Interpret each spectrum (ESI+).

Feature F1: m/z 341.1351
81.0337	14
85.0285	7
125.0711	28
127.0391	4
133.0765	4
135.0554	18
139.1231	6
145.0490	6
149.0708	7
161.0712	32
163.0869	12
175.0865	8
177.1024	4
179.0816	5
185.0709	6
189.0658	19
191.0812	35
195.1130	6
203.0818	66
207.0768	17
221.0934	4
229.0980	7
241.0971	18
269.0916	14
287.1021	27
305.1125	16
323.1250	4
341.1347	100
Precursor loses C6H12O6 to 161.0712. Fragments with one fitting formula: 139.1231 C8H15N2+, 133.0765 C8H9N2+, 127.0391 C6H7O3+, 125.0711 C6H9N2O+, 85.0285 C4H5O2+, 81.0337 C5H5O+. Ranked ion formulas (unconfirmed): C15H21N2O7+ 0.35. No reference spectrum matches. RT = 0.7 min

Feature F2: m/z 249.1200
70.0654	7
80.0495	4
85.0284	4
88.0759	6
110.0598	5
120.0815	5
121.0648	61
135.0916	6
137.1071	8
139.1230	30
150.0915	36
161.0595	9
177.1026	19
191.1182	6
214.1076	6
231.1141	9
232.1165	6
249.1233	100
Fragments with one fitting formula: 150.0915 C9H12NO+, 139.1230 C8H15N2+, 137.1071 C8H13N2+, 135.0916 C8H11N2+, 121.0648 C8H9O+, 120.0815 C8H10N+, 110.0598 C6H8NO+, 88.0759 C4H10NO+, 85.0284 C4H5O2+, 80.0495 C5H6N+, 70.0654 C4H8N+. Formula: undetermined. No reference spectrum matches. RT = 0.7 min

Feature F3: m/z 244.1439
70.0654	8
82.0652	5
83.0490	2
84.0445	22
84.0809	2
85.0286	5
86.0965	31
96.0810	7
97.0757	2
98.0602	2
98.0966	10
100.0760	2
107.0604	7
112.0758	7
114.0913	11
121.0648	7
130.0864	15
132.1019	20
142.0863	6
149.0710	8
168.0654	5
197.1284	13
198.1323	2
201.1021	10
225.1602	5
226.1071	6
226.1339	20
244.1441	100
Precursor loses H2O to 226.1339. Ranked ion formulas (unconfirmed): C14H18N3O+ 0.75. The first would be C14H17N3O as [M+H]+. Under C14H18N3O+: assigned ions: 226.1339 C14H16N3+, 201.1021 C12H13N2O+, 149.0710 C8H9N2O+, 121.0648 C8H9O+, 114.0913 C6H12NO+, 112.0758 C6H10NO+, 107.0604 C6H7N2+, 100.0760 C5H10NO+, 98.0966 C6H12N+, 98.0602 C5H8NO+, 97.0757 C5H9N2+, 96.0810 C6H10N+, 86.0965 C5H12N+, 84.0809 C5H10N+, 84.0445 C4H6NO+, 83.0490 C5H7O+, 82.0652 C5H8N+, 70.0654 C4H8N+. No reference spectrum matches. RT = 0.7 min

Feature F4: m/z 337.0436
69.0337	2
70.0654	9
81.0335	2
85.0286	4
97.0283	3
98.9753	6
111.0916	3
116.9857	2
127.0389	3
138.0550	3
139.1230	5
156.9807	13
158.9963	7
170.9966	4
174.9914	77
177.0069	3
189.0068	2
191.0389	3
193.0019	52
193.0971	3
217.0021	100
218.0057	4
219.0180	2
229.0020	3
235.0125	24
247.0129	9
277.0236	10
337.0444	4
Likely metal adduct ion. Confidence 0.84. RT = 0.4 min

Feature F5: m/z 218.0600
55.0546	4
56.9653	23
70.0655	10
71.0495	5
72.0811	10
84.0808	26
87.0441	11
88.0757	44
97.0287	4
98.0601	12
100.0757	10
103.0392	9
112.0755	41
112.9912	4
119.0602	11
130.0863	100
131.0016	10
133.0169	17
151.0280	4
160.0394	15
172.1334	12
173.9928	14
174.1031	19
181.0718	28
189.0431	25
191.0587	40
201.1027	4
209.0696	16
Fragments with one fitting formula: 130.0863 C6H12NO2+, 112.0755 C6H10NO+, 103.0392 C4H7O3+, 100.0757 C5H10NO+, 98.0601 C5H8NO+, 88.0757 C4H10NO+, 87.0441 C4H7O2+, 84.0808 C5H10N+, 72.0811 C4H10N+, 71.0495 C4H7O+, 70.0655 C4H8N+. Commonly read as 84.0808 (lysine or pipecolate immonium), though other structures fit. Formula: undetermined. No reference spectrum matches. RT = 0.6 min

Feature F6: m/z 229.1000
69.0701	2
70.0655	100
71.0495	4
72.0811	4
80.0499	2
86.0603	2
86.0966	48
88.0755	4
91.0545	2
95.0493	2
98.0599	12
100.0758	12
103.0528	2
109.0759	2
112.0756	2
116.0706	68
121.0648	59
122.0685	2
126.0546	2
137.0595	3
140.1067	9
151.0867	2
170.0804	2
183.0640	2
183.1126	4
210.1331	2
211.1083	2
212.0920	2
Ranked ion formulas (unconfirmed): C10H17N2O2S+ 0.61. Under C10H17N2O2S+: fragment formulas: 140.1067 C8H14NO+, 121.0648 C8H9O+, 116.0706 C5H10NO2+, 100.0758 C5H10NO+, 98.0599 C5H8NO+, 86.0966 C5H12N+, 71.0495 C4H7O+, 70.0655 C4H8N+. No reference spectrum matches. RT = 0.8 min

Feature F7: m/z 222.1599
72.0809	2
109.0758	5	C6H9N2+
110.0600	2
111.0919	5	C6H11N2+
112.0754	5	C6H10NO+
119.0731	4
120.0808	4	C8H10N+
121.0648	17	C8H9O+
123.0916	5	C7H11N2+
135.0440	5
135.0916	24	C8H11N2+
137.1071	5	C8H13N2+
139.1231	5	C8H15N2+
144.0809	5	C10H10N+
151.0865	39	C8H11N2O+
158.0965	11	C11H12N+
161.1075	2
165.1021	3	C9H13N2O+
176.0704	2
176.1069	58	C11H14NO+
177.0538	2
179.1176	2
179.1416	36	C10H17N3+•
181.0721	42
204.1019	5
204.1498	18	C12H18N3+
205.1337	19	C12H17N2O+
222.1603	100	precursor
Ion C12H20N3O+, likely [M+H]+ of C12H19N3O; structure open. Confidence 0.72. RT = 0.7 min

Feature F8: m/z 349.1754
70.0654	5	C4H8N+
83.0546	1
84.0444	1
86.0965	1
101.9666	1
116.0708	3
135.0680	27	C8H9NO+•
139.1228	11	C8H15N2+
154.0864	2
166.0866	1
188.1073	2
206.1176	100	C12H16NO2+
207.1211	7
349.1768	18	precursor
Ion C18H25N2O5+, likely [M+H]+ of C18H24N2O5; structure open. Confidence 0.97. RT = 0.7 min.
Structure candidates for C18H24N2O5 [M+H]+, most likely first: Enalaprilat, CC(NC(CCc1ccccc1)C(=O)O)C(=O)N1CCCC1C(=O)O: 0.17; CC(=O)C(C)NC(Cc1ccc(O)cc1)C(=O)N1CCCC1C(=O)O (in silico): 0.03; none of these: 0.80

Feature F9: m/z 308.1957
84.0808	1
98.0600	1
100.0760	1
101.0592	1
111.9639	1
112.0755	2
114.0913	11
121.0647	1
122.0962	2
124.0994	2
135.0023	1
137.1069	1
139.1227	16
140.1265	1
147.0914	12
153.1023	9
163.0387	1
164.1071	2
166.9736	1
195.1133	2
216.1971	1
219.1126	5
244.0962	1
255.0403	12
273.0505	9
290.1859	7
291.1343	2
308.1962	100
Precursor loses H2O to 290.1859. Fragments with one fitting formula: 164.1071 C10H14NO+, 153.1023 C8H13N2O+, 147.0914 C9H11N2+, 139.1227 C8H15N2+, 137.1069 C8H13N2+, 122.0962 C8H12N+, 121.0647 C8H9O+, 114.0913 C6H12NO+, 112.0755 C6H10NO+, 100.0760 C5H10NO+, 98.0600 C5H8NO+, 84.0808 C5H10N+. Formula: undetermined. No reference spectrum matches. RT = 0.7 min

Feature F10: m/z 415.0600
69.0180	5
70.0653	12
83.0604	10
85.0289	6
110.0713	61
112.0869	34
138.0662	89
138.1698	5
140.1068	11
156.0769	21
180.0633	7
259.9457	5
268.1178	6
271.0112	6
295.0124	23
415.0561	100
Fragments with one fitting formula: 156.0769 C6H10N3O2+, 140.1068 C8H14NO+, 138.0662 C6H8N3O+, 112.0869 C5H10N3+, 110.0713 C5H8N3+, 85.0289 C4H5O2+, 83.0604 C4H7N2+, 70.0653 C4H8N+. Commonly read as 110.0713 (histidine immonium), though other structures fit. Formula: undetermined. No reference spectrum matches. RT = 0.6 min

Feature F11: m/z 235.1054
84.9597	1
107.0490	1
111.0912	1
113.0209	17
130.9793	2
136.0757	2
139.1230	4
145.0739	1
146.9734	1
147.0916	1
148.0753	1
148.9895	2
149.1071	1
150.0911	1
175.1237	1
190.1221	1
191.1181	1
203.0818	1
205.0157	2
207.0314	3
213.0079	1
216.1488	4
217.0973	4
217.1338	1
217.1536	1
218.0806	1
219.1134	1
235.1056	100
Fragments with one fitting formula: 139.1230 C8H15N2+, 136.0757 C8H10NO+, 111.0912 C6H11N2+, 107.0490 C7H7O+. Formula: undetermined. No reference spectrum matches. RT = 0.6 min

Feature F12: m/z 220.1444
56.9653	9
60.9607	2
80.0497	9	C5H6N+
84.9598	26
97.0761	11	C5H9N2+
100.0756	4	C5H10NO+
102.9705	3
121.0650	4	C8H9O+
121.0761	17	C7H9N2+
123.0918	2	C7H11N2+
137.0234	4
137.1075	4	C8H13N2+
139.0864	31	C7H11N2O+
147.0332	3
154.8584	2
160.0865	2	C9H10N3+
161.0598	2
175.0881	2
179.0338	38
193.0372	3
202.0837	2
203.0220	3
203.0690	3
203.1187	4	C12H15N2O+
220.1447	100	precursor
Ion formula probably C12H18N3O+. This ion alone may not settle the call. Confidence 0.84. RT = 0.8 min

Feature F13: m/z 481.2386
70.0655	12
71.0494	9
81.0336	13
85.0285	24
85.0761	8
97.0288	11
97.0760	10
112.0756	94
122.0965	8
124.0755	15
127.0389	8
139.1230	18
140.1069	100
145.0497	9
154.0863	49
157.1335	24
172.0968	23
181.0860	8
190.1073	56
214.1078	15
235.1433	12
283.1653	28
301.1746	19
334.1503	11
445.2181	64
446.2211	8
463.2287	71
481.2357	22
Precursor loses H2O to 463.2287, 2 H2O to 445.2181, C6H12O6 to 301.1746, C12H20O10 to 157.1335. Ranked ion formulas (unconfirmed): C20H37N2O11+ 0.90. The first would be C20H36N2O11 as [M+H]+. Under C20H37N2O11+: fragments: 463.2287 C20H35N2O10+, 445.2181 C20H33N2O9+, 334.1503 C14H24NO8+, 301.1746 C14H25N2O5+, 283.1653 C14H23N2O4+, 235.1433 C13H19N2O2+, 214.1078 C10H16NO4+, 190.1073 C8H16NO4+, 181.0860 C10H13O3+, 172.0968 C8H14NO3+, 157.1335 C8H17N2O+, 154.0863 C8H12NO2+, 145.0497 C6H9O4+, 140.1069 C8H14NO+, 139.1230 C8H15N2+, 127.0389 C6H7O3+, 124.0755 C7H10NO+, 122.0965 C8H12N+, 112.0756 C6H10NO+, 97.0760 C5H9N2+, 97.0288 C5H5O2+, 85.0761 C4H9N2+, 85.0285 C4H5O2+, 81.0336 C5H5O+, 71.0494 C4H7O+, 70.0655 C4H8N+. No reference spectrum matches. RT = 0.4 min

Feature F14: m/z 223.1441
55.0547	18	C4H7+
59.0495	3	C3H7O+
70.0655	5	C4H8N+
83.0492	9	C5H7O+
87.0441	6	C4H7O2+
101.0597	34	C5H9O2+
109.0762	5	C6H9N2+
111.0912	3	C6H11N2+
112.0758	4	C6H10NO+
121.0647	8	C8H9O+
123.0916	44	C7H11N2+
125.0712	3	C6H9N2O+
135.0912	4	C8H11N2+
137.1072	16	C8H13N2+
138.1152	10
139.1230	16	C8H15N2+
140.1267	3
161.1075	7	C10H13N2+
177.1026	3	C10H13N2O+
178.0721	6
178.0862	3	C10H12NO2+
178.1344	5
179.1173	5	C10H15N2O+
205.0972	13
205.1336	4	C12H17N2O+
206.0817	4
206.1295	12
223.1440	100	precursor
Ion formula probably C12H19N2O2+. Confidence 0.83. RT = 0.5 min

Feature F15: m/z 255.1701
56.9652	2
88.0757	2	C4H10NO+
98.0599	2	C5H8NO+
101.0596	5	C5H9O2+
108.0807	1	C7H10N+
110.0600	2	C6H8NO+
111.0438	1	C6H7O2+
112.0756	2	C6H10NO+
123.0924	1	C7H11N2+
124.0394	4	C6H6NO2+
137.0604	3	C8H9O2+
137.1075	2	C8H13N2+
138.0543	6	C7H8NO2+
138.0916	2	C8H12NO+
139.0868	1	C7H11N2O+
139.1231	5	C8H15N2+
167.1188	3	C9H15N2O+
168.1027	3	C9H14NO2+
195.1126	4	C10H15N2O2+
209.1289	3	C11H17N2O2+
219.1130	3
219.1489	2	C13H19N2O+
223.1074	2
237.0308	5
237.0730	2
237.1240	9
237.1595	19	C13H21N2O2+
255.1703	100	precursor
Ion formula probably C13H23N2O3+. Confidence 0.79. RT = 0.6 min

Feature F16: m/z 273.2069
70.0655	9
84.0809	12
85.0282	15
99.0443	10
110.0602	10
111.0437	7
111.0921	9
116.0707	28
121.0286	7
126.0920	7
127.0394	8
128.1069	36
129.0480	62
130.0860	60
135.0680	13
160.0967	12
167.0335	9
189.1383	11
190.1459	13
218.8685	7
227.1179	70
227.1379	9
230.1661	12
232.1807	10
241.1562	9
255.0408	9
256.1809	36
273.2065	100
Precursor loses NH3 to 256.1809. Fragments with one fitting formula: 111.0921 C6H11N2+, 99.0443 C5H7O2+, 85.0282 C4H5O2+, 84.0809 C5H10N+, 70.0655 C4H8N+. Commonly read as 84.0809 (lysine or pipecolate immonium), though other structures fit. Formula: undetermined. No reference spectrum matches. RT = 0.7 min

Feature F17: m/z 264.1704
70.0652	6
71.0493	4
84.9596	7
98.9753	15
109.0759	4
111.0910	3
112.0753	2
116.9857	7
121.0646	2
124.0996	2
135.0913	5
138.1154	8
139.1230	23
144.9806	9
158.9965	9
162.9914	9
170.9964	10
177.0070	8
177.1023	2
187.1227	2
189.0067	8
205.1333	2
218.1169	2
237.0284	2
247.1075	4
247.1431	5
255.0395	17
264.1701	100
Ion formula probably C14H22N3O2+. RT = 0.6 min

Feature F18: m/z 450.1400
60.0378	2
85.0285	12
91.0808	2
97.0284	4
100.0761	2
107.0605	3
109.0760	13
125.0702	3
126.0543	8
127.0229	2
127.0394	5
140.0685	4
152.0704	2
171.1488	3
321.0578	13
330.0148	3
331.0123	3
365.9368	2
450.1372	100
Fragments with one fitting formula: 152.0704 C8H10NO2+, 127.0394 C6H7O3+, 109.0760 C6H9N2+, 107.0605 C6H7N2+, 100.0761 C5H10NO+, 97.0284 C5H5O2+, 85.0285 C4H5O2+. Formula: undetermined. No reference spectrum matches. RT = 0.3 min

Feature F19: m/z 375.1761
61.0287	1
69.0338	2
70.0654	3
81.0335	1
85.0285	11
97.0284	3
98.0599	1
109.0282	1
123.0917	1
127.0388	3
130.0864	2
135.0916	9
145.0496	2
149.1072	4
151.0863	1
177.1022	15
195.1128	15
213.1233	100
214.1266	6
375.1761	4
Precursor loses C6H10O5 to 213.1233, C6H12O6 to 195.1128. Ranked ion formulas (unconfirmed): C16H27N2O8+ 0.76. The first would be C16H26N2O8 as [M+H]+. Under C16H27N2O8+: assigned ions: 213.1233 C10H17N2O3+, 195.1128 C10H15N2O2+, 177.1022 C10H13N2O+, 135.0916 C8H11N2+, 85.0285 C4H5O2+. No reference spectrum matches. RT = 0.6 min

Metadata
Sample origin: Homo sapiens
Instrument: Q Exactive
Preparation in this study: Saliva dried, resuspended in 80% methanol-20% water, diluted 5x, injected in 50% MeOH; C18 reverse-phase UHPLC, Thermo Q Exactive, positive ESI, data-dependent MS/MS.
Sample: time: 19:00 h; extract: 80% methanol; material: saliva
Data set: SEED - Saliva Dataset
MassIVE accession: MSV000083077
